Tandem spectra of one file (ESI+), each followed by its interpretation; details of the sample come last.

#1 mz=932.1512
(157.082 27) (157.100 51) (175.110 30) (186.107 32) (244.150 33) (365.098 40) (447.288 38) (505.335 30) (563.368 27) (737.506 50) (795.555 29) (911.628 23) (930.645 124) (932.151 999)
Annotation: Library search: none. No formula scored well. Retention time: 468 s.

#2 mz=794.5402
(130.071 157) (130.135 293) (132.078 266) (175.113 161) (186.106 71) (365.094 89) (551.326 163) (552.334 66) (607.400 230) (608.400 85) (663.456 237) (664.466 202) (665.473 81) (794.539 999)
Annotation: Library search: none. No formula scored well. Low-mass fragments fit 130.135 C6H16N3+. Retention time: 505 s.

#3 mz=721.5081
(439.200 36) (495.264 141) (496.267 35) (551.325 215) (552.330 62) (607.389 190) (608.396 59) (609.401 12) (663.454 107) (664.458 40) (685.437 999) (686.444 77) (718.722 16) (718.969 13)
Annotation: Tentative composition C44H70N2O4P+. This ion alone may not settle the call. Much of the strong signal is not assigned to this ion. Retention time: 512 s.

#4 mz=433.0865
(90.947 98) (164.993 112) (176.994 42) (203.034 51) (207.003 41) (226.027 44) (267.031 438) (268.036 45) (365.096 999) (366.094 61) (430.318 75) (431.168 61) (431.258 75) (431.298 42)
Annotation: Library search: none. Ranked ion formulas (unconfirmed): C17H18N2NaO10+ (score 0.19, explains 72%). Retention time: 540 s.

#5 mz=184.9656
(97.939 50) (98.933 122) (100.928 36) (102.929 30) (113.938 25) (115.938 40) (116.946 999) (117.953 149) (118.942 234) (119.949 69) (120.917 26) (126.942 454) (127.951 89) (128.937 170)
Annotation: Reads as inorganic or metal-containing ion. Retention time: 563 s.

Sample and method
Sample origin: Amycolatopsis sp. AA4
Instrument: impact HD
Method: C18 reversed phase, positive ESI, Q-TOF (impact HD)
Time: 4 days
Medium: ISP2 agar
Extract: 50% methanol in water
Genome: CP024894
Strain: AA4
Dataset: Amycolatopsis sp AA4 - small dataset
Tags: Amycolatopsis, Actinobacteria
